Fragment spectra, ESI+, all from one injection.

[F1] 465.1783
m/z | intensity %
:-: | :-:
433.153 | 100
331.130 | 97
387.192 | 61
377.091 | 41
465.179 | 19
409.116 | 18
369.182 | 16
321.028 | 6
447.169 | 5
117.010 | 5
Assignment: Losses from the precursor: CH4O to 433.153, C4H8 to 409.116. Ranked ion formulas (unconfirmed): C20H35O8P2+ 0.51. If right, neutral C20H34O8P2, [M+H]+. Under C20H35O8P2+: fragments: 447.169 C20H33O7P2+, 433.153 C19H31O7P2+, 409.116 C16H27O8P2+, 377.091 C15H23O7P2+, 369.182 C19H30O5P+, 321.028 C11H15O7P2+. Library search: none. Retention 241 s.

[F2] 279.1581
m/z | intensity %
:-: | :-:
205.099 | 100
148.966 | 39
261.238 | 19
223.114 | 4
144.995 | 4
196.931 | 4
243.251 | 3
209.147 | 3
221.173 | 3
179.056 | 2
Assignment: The ion is C16H23O4+. A better scan would help confirm this. Much of the strong signal is not assigned to this ion. Retention 202 s.

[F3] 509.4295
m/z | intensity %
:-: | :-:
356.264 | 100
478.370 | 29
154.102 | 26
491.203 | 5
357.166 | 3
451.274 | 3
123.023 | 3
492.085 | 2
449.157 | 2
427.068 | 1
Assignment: Tentative composition C30H57N2O4+. A better scan would help confirm this. Retention 206 s.

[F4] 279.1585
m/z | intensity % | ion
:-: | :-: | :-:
149.023 | 100 | C8H5O3+
220.970 | 9 | 
261.146 | 5 | 
95.085 | 5 | C7H11+
109.100 | 5 | C8H13+
243.211 | 5 | 
261.219 | 4 | 
137.132 | 4 | C10H17+
251.130 | 4 | 
151.147 | 4 | 
Assignment: Ion C16H23O4+, likely [M+H]+ of C16H22O4; structure open. Class: Benzene and substituted derivatives. Estimated probability 0.85. Retention 175 s.
Structure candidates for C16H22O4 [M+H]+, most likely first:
Dibutyl phthalate, CCCCOC(=O)c1ccccc1C(=O)OCCCC, p=0.11
Octyl hydrogen phthalate, CCCCCCCCOC(=O)c1ccccc1C(=O)O, p=0.04
Diisobutyl phthalate, CC(C)COC(=O)c1ccccc1C(=O)OCC(C)C, p=0.04
something else, p=0.81

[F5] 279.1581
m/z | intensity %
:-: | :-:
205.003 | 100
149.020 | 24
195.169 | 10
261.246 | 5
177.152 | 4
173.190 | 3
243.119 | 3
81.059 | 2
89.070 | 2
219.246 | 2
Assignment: The ion is C16H23O4+. A better scan would help confirm this. Much of the strong signal is not assigned to this ion. Retention 225 s.

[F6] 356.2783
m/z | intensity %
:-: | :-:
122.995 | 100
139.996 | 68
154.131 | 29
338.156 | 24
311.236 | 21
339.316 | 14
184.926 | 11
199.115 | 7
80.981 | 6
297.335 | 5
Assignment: Tentative composition C20H38NO4+. A better scan would help confirm this. Retention 227 s.

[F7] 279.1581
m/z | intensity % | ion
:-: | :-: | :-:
149.023 | 100 | C8H5O3+
279.155 | 19 | 
95.085 | 14 | C7H11+
220.970 | 11 | 
261.220 | 10 | 
109.101 | 10 | C8H13+
137.132 | 9 | C10H17+
209.153 | 8 | C13H21O2+ (loss of C3H2O2)
123.116 | 7 | C9H15+
135.117 | 6 | C10H15+
Assignment: Ion C16H23O4+, likely [M+H]+ of C16H22O4; structure open. Class: Benzene and substituted derivatives. Estimated probability 0.91. Retention 201 s.
Structure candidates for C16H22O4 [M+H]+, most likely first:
Dibutyl phthalate, CCCCOC(=O)c1ccccc1C(=O)OCCCC, p=0.30
Diisobutyl phthalate, CC(C)COC(=O)c1ccccc1C(=O)OCC(C)C, p=0.07
MEHP, CCCCC(CC)COC(=O)c1ccccc1C(=O)O, p=0.05
something else, p=0.58

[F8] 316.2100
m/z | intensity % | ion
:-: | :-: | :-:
216.123 | 100 | C10H18NO4+
257.197 | 16 | 
176.007 | 14 | 
84.987 | 7 | 
102.048 | 6 | 
260.302 | 6 | 
256.159 | 6 | 
184.108 | 5 | 
216.884 | 3 | 
298.188 | 3 | 
Assignment: Ion C16H30NO5+, likely [M+H]+ of C16H29NO5; structure open. A better scan would help confirm this. Estimated probability 0.72. Retention 189 s.
Structure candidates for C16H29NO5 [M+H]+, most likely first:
COC(=O)CCC(=O)OCCN1C(C)(C)CC(O)CC1(C)C, p=0.26
C=C(CC(=O)OC)OOCCN1C(C)(C)CC(O)CC1(C)C, p=0.12
something else, p=0.62

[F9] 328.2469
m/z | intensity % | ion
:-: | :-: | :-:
328.247 | 100 | C18H34NO4+ (precursor)
269.174 | 36 | C15H25O4+ (loss of C3H9N)
228.123 | 7 | C11H18NO4+
167.143 | 7 | C11H19O+
149.132 | 3 | C11H17+
185.152 | 3 | C11H21O2+
283.262 | 2 | 
128.953 | 2 | 
144.101 | 2 | C7H14NO2+
188.092 | 2 | C8H14NO4+
Assignment: Ion C18H34NO4+, likely [M+H]+ of C18H33NO4; structure open. Class: Fatty Acyls. Estimated probability 0.90. Retention 209 s.

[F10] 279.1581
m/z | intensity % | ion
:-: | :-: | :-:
149.023 | 100 | C8H5O3+
220.970 | 14 | 
95.085 | 9 | C7H11+
109.101 | 8 | C8H13+
137.132 | 7 | C10H17+
219.107 | 7 | 
261.220 | 7 | 
123.117 | 6 | C9H15+
196.926 | 5 | 
195.137 | 4 | C12H19O2+ (loss of C4H4O2)
Assignment: Ion C16H23O4+, likely [M+H]+ of C16H22O4; structure open. Class: Benzene and substituted derivatives. Estimated probability 0.85. Retention 189 s.
Structure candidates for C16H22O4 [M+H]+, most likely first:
Dibutyl phthalate, CCCCOC(=O)c1ccccc1C(=O)OCCCC, p=0.11
something else, p=0.89

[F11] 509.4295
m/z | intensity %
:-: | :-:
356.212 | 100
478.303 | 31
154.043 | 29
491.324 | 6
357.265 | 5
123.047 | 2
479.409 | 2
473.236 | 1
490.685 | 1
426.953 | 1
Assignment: Tentative composition C30H57N2O4+. A better scan would help confirm this. Much of the strong signal is not assigned to this ion. Retention 218 s.

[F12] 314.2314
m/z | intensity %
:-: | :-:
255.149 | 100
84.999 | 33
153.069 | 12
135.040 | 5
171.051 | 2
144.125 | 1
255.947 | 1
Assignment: Tentative composition C17H32NO4+. A better scan would help confirm this. Retention 187 s.

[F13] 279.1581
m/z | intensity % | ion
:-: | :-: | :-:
149.023 | 100 | C8H5O3+
279.158 | 22 | C16H23O4+ (precursor)
95.085 | 18 | C7H11+
133.086 | 12 | 
109.101 | 11 | C8H13+
123.117 | 9 | C9H15+
261.222 | 9 | 
220.971 | 9 | 
151.147 | 6 | C11H19+
137.132 | 6 | C10H17+
Assignment: Ion C16H23O4+, likely [M+H]+ of C16H22O4; structure open. Class: Benzene and substituted derivatives. Estimated probability 0.93. Retention 224 s.
Structure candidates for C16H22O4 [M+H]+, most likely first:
Dibutyl phthalate, CCCCOC(=O)c1ccccc1C(=O)OCCCC, p=0.30
Diisobutyl phthalate, CC(C)COC(=O)c1ccccc1C(=O)OCC(C)C, p=0.07
MEHP, CCCCC(CC)COC(=O)c1ccccc1C(=O)O, p=0.05
something else, p=0.58

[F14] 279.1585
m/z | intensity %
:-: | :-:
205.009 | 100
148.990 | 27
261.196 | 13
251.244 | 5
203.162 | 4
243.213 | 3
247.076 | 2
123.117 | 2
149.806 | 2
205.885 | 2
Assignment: The ion is C16H23O4+. A better scan would help confirm this. Much of the strong signal is not assigned to this ion. Retention 176 s.

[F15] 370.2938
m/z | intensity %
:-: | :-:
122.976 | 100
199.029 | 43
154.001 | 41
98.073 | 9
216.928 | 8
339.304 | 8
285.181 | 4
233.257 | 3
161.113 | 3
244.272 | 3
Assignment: Tentative composition C21H40NO4+. A better scan would help confirm this. Much of the strong signal is not assigned to this ion. Retention 223 s.

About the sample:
Organism: Homo sapiens
Acquired on: LTQ Velos ETD
Study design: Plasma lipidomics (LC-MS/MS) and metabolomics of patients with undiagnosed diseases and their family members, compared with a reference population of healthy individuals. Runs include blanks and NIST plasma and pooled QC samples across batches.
Material: blood plasma
Clinical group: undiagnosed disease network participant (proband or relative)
Method: LC-MS/MS lipidomics, positive mode
Dataset: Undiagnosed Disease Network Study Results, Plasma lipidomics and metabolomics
